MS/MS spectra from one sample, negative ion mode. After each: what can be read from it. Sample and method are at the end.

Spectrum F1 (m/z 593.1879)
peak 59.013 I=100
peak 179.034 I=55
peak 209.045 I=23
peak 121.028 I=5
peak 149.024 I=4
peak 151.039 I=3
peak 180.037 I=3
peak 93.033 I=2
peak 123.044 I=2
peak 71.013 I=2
Tentative formulas, best first: C29H29N4O10- (score 0.11, explains 92%). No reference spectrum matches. Energy setting: 27.5.

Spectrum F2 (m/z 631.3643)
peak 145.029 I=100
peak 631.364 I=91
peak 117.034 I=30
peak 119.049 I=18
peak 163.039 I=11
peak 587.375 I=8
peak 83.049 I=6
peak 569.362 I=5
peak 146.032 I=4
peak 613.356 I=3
Tentative formulas, best first: C40H47N4O3- (score 0.17, explains 84%). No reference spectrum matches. Energy setting: 27.5.

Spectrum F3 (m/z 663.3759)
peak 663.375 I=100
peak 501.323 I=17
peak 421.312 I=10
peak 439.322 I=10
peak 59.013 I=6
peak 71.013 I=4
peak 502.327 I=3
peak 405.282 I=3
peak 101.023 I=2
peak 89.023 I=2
No confident formula. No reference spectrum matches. Energy setting: 27.5.

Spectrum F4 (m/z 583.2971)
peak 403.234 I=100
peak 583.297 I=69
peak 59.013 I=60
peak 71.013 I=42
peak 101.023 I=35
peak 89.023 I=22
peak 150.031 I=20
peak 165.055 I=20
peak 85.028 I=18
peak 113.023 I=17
Neutral losses: C6H12O6 to 403.234. Small ions: 150.031 C6H4N3O2-. Tentative formulas, best first: C27H43N4O10- (score 0.10, explains 82%). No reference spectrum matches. Energy setting: 27.5.

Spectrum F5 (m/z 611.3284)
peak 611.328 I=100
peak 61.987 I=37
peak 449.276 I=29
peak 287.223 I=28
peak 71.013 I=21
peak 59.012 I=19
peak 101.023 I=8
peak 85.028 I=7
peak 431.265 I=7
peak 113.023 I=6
Neutral losses: C6H10O5 to 449.276, C6H12O6 to 431.265, C12H20O10 to 287.223. No confident formula. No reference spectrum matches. Energy setting: 27.5.

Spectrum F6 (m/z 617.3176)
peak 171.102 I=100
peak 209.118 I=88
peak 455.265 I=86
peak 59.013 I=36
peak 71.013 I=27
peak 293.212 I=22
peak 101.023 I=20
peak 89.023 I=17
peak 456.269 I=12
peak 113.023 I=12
Neutral losses: C6H10O5 to 455.265, C12H20O10 to 293.212. No confident formula. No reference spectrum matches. Energy setting: 27.5.

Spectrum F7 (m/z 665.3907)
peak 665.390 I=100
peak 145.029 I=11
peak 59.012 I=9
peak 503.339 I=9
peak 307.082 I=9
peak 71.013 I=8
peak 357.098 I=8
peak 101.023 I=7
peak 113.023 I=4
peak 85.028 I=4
Composition C36H57O11-; not identified further. Energy setting: 27.5.

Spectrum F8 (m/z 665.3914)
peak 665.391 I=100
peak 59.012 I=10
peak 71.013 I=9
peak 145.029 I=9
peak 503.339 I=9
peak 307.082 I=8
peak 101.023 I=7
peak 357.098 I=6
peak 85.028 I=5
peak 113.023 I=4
Composition C36H57O11-; not identified further. Energy setting: 27.5.

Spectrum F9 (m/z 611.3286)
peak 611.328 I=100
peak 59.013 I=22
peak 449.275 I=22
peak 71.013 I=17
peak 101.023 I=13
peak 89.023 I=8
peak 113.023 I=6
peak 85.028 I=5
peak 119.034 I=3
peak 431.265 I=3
Neutral losses: C6H10O5 to 449.275, C6H12O6 to 431.265. No confident formula. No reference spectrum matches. Energy setting: 27.5.

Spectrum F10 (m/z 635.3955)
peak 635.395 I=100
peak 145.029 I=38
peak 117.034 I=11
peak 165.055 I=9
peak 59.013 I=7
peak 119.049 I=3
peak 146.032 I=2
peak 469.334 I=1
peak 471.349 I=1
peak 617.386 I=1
Tentative formulas, best first: C40H51N4O3- (score 0.26, explains 86%). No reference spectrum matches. Energy setting: 27.5.

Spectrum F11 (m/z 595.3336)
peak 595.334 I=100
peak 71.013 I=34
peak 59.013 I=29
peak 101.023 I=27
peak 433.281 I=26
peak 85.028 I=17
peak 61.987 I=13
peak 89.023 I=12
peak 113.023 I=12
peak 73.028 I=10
Neutral losses: C6H10O5 to 433.281. Tentative formulas, best first: C29H47N4O9- (score 0.14, explains 91%). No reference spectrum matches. Energy setting: 27.5.

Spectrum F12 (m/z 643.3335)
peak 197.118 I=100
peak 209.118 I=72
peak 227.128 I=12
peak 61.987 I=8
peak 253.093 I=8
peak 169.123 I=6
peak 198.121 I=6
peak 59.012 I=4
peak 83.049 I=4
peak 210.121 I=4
Likely formula C32H52O13 ([M-H]-, ion C32H51O13-). Energy setting: 27.5.
Peaks: 169.123: C10H17O2-; 197.118: C11H17O3-; 209.118: C12H17O3-; 227.128: C12H19O4-; 253.093: C9H17O8-

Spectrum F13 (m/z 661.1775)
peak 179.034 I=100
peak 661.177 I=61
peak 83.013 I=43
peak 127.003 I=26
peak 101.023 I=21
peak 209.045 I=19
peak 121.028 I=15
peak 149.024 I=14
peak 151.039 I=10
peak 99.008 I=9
Tentative formulas, best first: C32H29N4O12- (score 0.08, explains 94%). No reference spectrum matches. Energy setting: 27.5.

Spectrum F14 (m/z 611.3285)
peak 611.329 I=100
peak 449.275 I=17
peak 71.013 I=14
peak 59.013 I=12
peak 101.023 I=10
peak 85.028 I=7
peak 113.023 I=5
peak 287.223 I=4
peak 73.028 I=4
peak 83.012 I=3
Neutral losses: C6H10O5 to 449.275, C12H20O10 to 287.223. No confident formula. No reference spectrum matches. Energy setting: 27.5.

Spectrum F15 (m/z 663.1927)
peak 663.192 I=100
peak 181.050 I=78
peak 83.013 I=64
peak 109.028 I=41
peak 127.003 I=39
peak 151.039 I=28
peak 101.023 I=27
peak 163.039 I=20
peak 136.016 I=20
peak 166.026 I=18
Small ions: 166.026 C6H4N3O3-. No confident formula. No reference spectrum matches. Energy setting: 27.5.

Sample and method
Source given for the study: Catalpa ovata
MS platform: Q Exactive
Study: Reference metabolome of Catalpa ovata, several tissues, redundant spectra removed
